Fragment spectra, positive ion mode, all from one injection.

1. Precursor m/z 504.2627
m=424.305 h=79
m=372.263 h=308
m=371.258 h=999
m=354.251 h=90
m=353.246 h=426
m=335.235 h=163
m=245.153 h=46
The ion is C24H42NO8S+. A better scan would help confirm this. Some main peaks are unassigned, so the spectrum may be mixed. Observed at 4.5 min.

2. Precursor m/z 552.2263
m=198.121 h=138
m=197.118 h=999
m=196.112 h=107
Best ion formula, uncertain: C23H38NO14+. A better scan would help confirm this. Observed at 4.1 min.

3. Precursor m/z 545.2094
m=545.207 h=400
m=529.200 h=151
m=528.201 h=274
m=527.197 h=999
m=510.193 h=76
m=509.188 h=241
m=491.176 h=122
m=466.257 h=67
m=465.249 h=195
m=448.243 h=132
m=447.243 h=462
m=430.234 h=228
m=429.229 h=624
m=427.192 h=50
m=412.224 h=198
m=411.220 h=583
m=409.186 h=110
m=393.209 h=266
Precursor loses 2 H2O to 509.188. Formula candidates: C23H37N4O7S2+ (74% of fragment height). Observed at 4.7 min.

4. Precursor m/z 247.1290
m=230.103 h=77 "C10H16NO5+ (NH3 lost)"
m=185.102 h=159
m=184.097 h=999 "C9H14NO3+ (CH5NO2 lost)"
m=183.107 h=63
m=156.102 h=212 "C8H14NO2+ (C2H5NO3 lost)"
m=138.091 h=125 "C8H12NO+"
m=137.109 h=63
m=130.049 h=188 "C5H8NO3+"
m=120.078 h=65
m=118.085 h=57
m=102.055 h=60 "C4H8NO2+"
m=85.047 h=96
m=84.044 h=500 "C4H6NO+"
[M+H]+ of C10H18N2O5; best candidate, uncertain: gamma-glutamylvaline, CC(C)C(NC(=O)CCC(N)C(=O)O)C(=O)O. Likely class: Carboxylic acids and derivatives. Estimated probability 0.52. Observed at 0.4 min.
Possible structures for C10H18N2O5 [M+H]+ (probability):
  0.52 gamma-glutamylvaline, CC(C)C(NC(=O)CCC(N)C(=O)O)C(=O)O
  0.04 2-amino-5-[[(1S)-1-carboxybutyl]amino]-5-oxopentanoic acid, CCCC(NC(=O)CCC(N)C(=O)O)C(=O)O
  0.03 H-glu-val-oh, CC(C)C(NC(=O)C(N)CCC(=O)O)C(=O)O
  0.41 none of these

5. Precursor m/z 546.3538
m=546.353 h=999 "C30H48N3O6+ precursor"
m=529.340 h=83
m=528.346 h=119
m=511.335 h=34
m=510.336 h=134
m=468.307 h=40 "C24H42N3O6+ (C6H6 lost)"
m=464.328 h=34 "C29H42N3O2+ (CH6O4 lost)"
m=241.131 h=41
m=240.126 h=208 "C15H16N2O+•"
m=227.118 h=28 "C14H15N2O+"
m=197.120 h=169 "C14H15N+•"
m=196.114 h=37
m=183.104 h=170 "C13H13N+•"
m=169.099 h=40
m=157.081 h=30
m=156.077 h=663 "C6H10N3O2+"
m=110.072 h=213 "C5H8N3+"
C30H48N3O6+; most likely C30H47N3O6 as [M+H]+. No structure assigned. Estimated probability 0.78. Observed at 3.9 min.

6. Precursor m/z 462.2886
m=277.211 h=62
m=240.125 h=55
m=229.007 h=56
m=183.103 h=320 "C13H13N+•"
m=182.095 h=64 "C13H12N+"
m=161.130 h=108
m=152.056 h=104 "C4H10NO5+"
m=150.059 h=540 "C5H12NO2S+"
m=135.031 h=69
m=134.035 h=63
m=133.097 h=60
m=133.031 h=999 "C5H9O2S+"
m=131.088 h=56
m=125.094 h=92
m=105.057 h=80
m=104.053 h=481 "C4H10NS+"
m=102.053 h=123
m=83.050 h=65
Best ion formula, uncertain: C23H44NO6S+. A better scan would help confirm this. Estimated probability 0.78. Observed at 3.9 min.

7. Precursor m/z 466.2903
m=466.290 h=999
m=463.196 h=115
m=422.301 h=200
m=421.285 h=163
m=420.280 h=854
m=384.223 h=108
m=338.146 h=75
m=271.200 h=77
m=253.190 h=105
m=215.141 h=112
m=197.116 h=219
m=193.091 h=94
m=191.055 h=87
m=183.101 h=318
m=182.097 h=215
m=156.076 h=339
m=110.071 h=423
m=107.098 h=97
Precursor loses CO2 to 422.301. By mass alone: 156.076 C6H10N3O2+, 110.071 C5H8N3+. Often a marker: 110.071 (histidine immonium); isomers are possible. Observed at 4.1 min.

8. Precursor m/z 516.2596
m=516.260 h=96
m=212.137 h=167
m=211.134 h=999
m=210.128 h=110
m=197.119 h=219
Best ion formula, uncertain: C28H38NO8+. A better scan would help confirm this. Observed at 4.3 min.

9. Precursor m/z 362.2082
m=362.209 h=65 "C19H28N3O4+ precursor"
m=338.944 h=64
m=263.142 h=66
m=248.147 h=76
m=247.144 h=360 "C14H19N2O2+"
m=230.120 h=163
m=215.153 h=74
m=209.071 h=77
m=204.110 h=94
m=202.122 h=141 "C13H16NO+"
m=201.139 h=301 "C13H17N2+"
m=159.013 h=63
m=131.046 h=80 "C4H7N2O3+"
m=129.109 h=74
m=120.080 h=999 "C8H10N+"
m=105.038 h=77
m=100.077 h=79
m=86.098 h=67
C19H28N3O4+; most likely C19H27N3O4 as [M+H]+. No structure assigned. A better scan would help confirm this. Estimated probability 0.73. Observed at 3.0 min.
Possible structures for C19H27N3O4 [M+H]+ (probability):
  0.28 Val-Phe-Pro, CC(C)C(N)C(=O)NC(Cc1ccccc1)C(=O)N1CCCC1C(=O)O
  0.19 Phe-Val-Pro, CC(C)C(NC(=O)C(N)Cc1ccccc1)C(=O)N1CCCC1C(=O)O
  0.04 CCCC(N)C(=O)NC(Cc1ccccc1)C(=O)N1CCCC1C(=O)O (in silico)
  0.49 none of these

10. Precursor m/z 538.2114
m=184.105 h=120
m=183.102 h=999 "C10H15O3+"
m=182.096 h=116 "C13H12N+"
Best ion formula, uncertain: C22H36NO14+. A better scan would help confirm this. Estimated probability 0.81. Observed at 3.9 min.

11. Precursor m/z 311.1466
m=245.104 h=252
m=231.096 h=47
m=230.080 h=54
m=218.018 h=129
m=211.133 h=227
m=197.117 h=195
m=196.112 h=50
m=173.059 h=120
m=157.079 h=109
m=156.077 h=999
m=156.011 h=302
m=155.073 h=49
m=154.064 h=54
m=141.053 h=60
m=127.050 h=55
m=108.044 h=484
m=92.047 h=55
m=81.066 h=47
Possibly a dimer of the ion at 156.077. By mass alone: 156.077 C6H10N3O2+, 127.050 C5H7N2O2+. Observed at 3.8 min.

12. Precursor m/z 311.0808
m=311.080 h=140 "C12H15N4O4S+ precursor"
m=245.104 h=136 "C12H13N4O2+ (H2O2S lost)"
m=230.080 h=77
m=218.023 h=95 "C6H8N3O4S+ (*S(=O)(=O)Nc1cc(OC)nc(OC)n1)"
m=173.058 h=147 "C9H7N3O+•"
m=157.080 h=78
m=156.077 h=999 "C6H10N3O2+ (*Nc1cc(OC)nc(OC)n1)"
m=156.011 h=271 "C6H6NO2S+ (*S(=O)(=O)c1ccc(N)cc1)"
m=155.068 h=70
m=154.061 h=127 "C6H8N3O2+ (*Nc1cc(OC)nc(OC)n1)"
m=141.053 h=70
m=127.050 h=53 "C5H7N2O2+"
m=108.044 h=388 "C6H6NO+"
m=92.050 h=99 "C6H6N+ (*c1ccc(N)cc1)"
Likely Sulfadimethoxine, COc1cc(NS(=O)(=O)c2ccc(N)cc2)nc(OC)n1 (C12H14N4O4S, [M+H]+). Likely class: Benzene and substituted derivatives. Estimated probability 0.79. Observed at 3.8 min.
Possible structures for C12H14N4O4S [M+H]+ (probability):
  0.79 Sulfadimethoxine, COc1cc(NS(=O)(=O)c2ccc(N)cc2)nc(OC)n1
  0.09 sulphamoprine, COc1cc(OC)nc(NS(=O)(=O)c2ccc(N)cc2)n1
  0.05 Sulfadoxine, COc1ncnc(NS(=O)(=O)c2ccc(N)cc2)c1OC
  0.07 none of these

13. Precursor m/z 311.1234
m=266.107 h=43
m=248.089 h=163
m=202.085 h=327 "C12H12NO2+"
m=196.108 h=144
m=182.078 h=42
m=165.053 h=492
m=151.027 h=41
m=147.046 h=255
m=137.077 h=67
m=136.075 h=999 "C8H10NO+"
m=132.080 h=219 "C9H10N+"
m=130.052 h=84
m=123.043 h=383 "C7H7O2+"
m=120.081 h=60 "C8H10N+"
m=119.050 h=238 "C8H7O+"
m=95.048 h=73 "C6H7O+"
m=91.053 h=76
m=84.043 h=93
[M+H]+ of C14H18N2O6; probably Glutamyltyrosine, NC(CCC(=O)NC(Cc1ccc(O)cc1)C(=O)O)C(=O)O or a near isomer. A better scan would help confirm this. Estimated probability 0.71. Observed at 0.5 min.
Possible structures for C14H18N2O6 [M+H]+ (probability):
  0.42 Glutamyltyrosine, NC(CCC(=O)NC(Cc1ccc(O)cc1)C(=O)O)C(=O)O
  0.08 alpha-Glutamyl-Tyrosine, NC(CCC(=O)O)C(=O)NC(Cc1ccc(O)cc1)C(=O)O
  0.07 tyrosylglutamic acid, NC(Cc1ccc(O)cc1)C(=O)NC(CCC(=O)O)C(=O)O
  0.43 none of these

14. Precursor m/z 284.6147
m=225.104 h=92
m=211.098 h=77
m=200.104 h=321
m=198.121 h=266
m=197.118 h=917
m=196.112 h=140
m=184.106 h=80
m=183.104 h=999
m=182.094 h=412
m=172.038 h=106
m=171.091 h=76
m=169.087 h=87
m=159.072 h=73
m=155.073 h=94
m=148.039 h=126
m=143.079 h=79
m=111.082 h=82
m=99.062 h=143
No confident match or formula. Observed at 3.4 min.

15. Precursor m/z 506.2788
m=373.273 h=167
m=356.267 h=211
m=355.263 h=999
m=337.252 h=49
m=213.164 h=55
The ion is C24H44NO8S+. A better scan would help confirm this. Observed at 4.6 min.

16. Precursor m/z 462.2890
m=460.303 h=55
m=435.264 h=52
m=405.252 h=48
m=301.221 h=52
m=226.982 h=48
m=197.118 h=135 "C11H17O3+"
m=184.104 h=61
m=183.102 h=728 "C10H15O3+"
m=182.100 h=53 "C10H16NS+"
m=175.124 h=52
m=159.093 h=49
m=152.052 h=92 "C8H10NS+"
m=151.060 h=62
m=150.058 h=682 "C5H12NO2S+"
m=133.031 h=999 "C5H9O2S+"
m=104.053 h=506 "C4H10NS+"
m=102.053 h=53
m=97.100 h=92
Best ion formula, uncertain: C23H44NO6S+. A better scan would help confirm this. Estimated probability 0.78. Observed at 3.9 min.

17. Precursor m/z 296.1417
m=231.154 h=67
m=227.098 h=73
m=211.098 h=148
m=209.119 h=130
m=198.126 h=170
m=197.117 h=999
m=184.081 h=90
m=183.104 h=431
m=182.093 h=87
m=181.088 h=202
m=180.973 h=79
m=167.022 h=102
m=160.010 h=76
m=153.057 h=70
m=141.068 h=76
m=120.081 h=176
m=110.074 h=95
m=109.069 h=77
By mass alone: 120.081 C8H10N+. Often a marker: 120.081 (phenylalanine immonium); isomers are possible. Observed at 4.3 min.

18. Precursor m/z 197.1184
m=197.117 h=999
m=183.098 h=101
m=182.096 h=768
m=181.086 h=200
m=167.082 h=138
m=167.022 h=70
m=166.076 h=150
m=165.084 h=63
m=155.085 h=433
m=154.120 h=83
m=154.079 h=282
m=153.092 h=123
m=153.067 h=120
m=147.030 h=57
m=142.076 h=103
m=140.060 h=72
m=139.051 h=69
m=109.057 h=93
Precursor loses CH5N to 166.076. By mass alone: 155.085 C12H11+. Observed at 4.5 min.

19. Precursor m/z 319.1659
m=259.147 h=96
m=211.134 h=72 "C12H19O3+"
m=197.121 h=91
m=194.081 h=580 "C10H12NO3+"
m=184.106 h=61
m=183.102 h=220 "C10H15O3+"
m=176.071 h=122 "C10H10NO2+"
m=169.089 h=53
m=167.088 h=97
m=166.086 h=565 "C9H12NO2+"
m=159.113 h=49 "C7H15N2O2+"
m=149.078 h=126
m=148.075 h=999 "C9H10NO+"
m=135.065 h=67
m=134.059 h=322 "C8H8NO+"
m=132.080 h=83 "C9H10N+"
m=106.063 h=107
m=105.056 h=47
C17H23N2O4+; most likely C17H22N2O4 as [M+H]+. No structure assigned. Estimated probability 0.84. Observed at 3.8 min.

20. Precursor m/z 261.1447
m=244.116 h=246
m=198.152 h=80
m=198.112 h=750 "C10H16NO3+ (CH5NO2 lost)"
m=170.117 h=139 "C9H16NO2+ (C2H5NO3 lost)"
m=169.086 h=368 "C9H13O3+ (C2H8N2O2 lost)"
m=167.022 h=98
m=156.066 h=151 "C7H10NO3+"
m=153.108 h=91
m=152.108 h=308
m=151.124 h=120
m=143.054 h=158
m=142.051 h=760
m=134.093 h=75
m=132.102 h=174 "C6H14NO2+"
m=130.050 h=450 "C5H8NO3+"
m=114.057 h=410
m=86.095 h=358
m=84.045 h=999 "C4H6NO+"
C11H21N2O5+; most likely C11H20N2O5 as [M+H]+. No structure assigned. Likely class: Carboxylic acids and derivatives. A better scan would help confirm this. Estimated probability 0.72. Observed at 1.0 min.
Possible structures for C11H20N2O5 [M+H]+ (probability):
  0.13 gamma-Glutamylleucine, CC(C)CC(NC(=O)CCC(N)C(=O)O)C(=O)O
  0.13 gamma-Glu-Ile, CCC(C)C(NC(=O)CCC(N)C(=O)O)C(=O)O
  0.74 none of these

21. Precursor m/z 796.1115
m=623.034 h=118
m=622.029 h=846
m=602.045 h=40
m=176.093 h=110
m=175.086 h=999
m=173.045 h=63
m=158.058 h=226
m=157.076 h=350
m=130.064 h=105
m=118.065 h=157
By mass alone: 173.045 C7H9O5+, 157.076 C10H9N2+, 118.065 C8H8N+. Observed at 0.8 min.

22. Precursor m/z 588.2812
m=552.258 h=191
m=544.256 h=166 "C30H34N5O5+ (C2H4O lost)"
m=508.229 h=190
m=300.153 h=258
m=299.149 h=367
m=281.136 h=277 "C13H19N3O4+•"
m=280.135 h=111
m=255.127 h=321
m=235.132 h=334 "C14H19O3+"
m=233.118 h=147
m=225.114 h=201
m=221.116 h=133
m=220.110 h=490 "C13H16O3+•"
m=211.135 h=305 "C15H17N+•"
m=207.105 h=153 "C15H13N+•"
m=198.123 h=103
m=197.117 h=999 "C11H17O3+"
m=196.112 h=260 "C14H14N+"
Best ion formula, uncertain: C32H38N5O6+. Estimated probability 0.53. Observed at 4.4 min.

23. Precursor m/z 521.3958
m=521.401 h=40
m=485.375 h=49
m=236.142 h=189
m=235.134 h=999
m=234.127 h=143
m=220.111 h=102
The ion is C30H53N2O5+. A better scan would help confirm this. Observed at 4.8 min.

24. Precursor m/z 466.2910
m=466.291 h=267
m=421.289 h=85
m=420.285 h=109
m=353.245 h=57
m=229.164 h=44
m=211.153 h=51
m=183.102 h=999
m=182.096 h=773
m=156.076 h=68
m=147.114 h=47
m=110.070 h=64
Precursor loses CH2O2 to 420.285. By mass alone: 156.076 C6H10N3O2+. Observed at 4.2 min.

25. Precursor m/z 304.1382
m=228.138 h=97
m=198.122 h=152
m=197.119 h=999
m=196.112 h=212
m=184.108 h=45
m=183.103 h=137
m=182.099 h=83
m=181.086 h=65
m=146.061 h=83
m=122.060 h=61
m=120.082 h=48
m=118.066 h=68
By mass alone: 122.060 C7H8NO+, 118.066 C8H8N+. Observed at 3.7 min.

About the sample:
Source: Mus musculus
MS platform: impact
Method: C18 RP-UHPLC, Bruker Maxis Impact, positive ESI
Extract: methanol-water (1:1)
Material: caecum tissue
Health: healthy
Project: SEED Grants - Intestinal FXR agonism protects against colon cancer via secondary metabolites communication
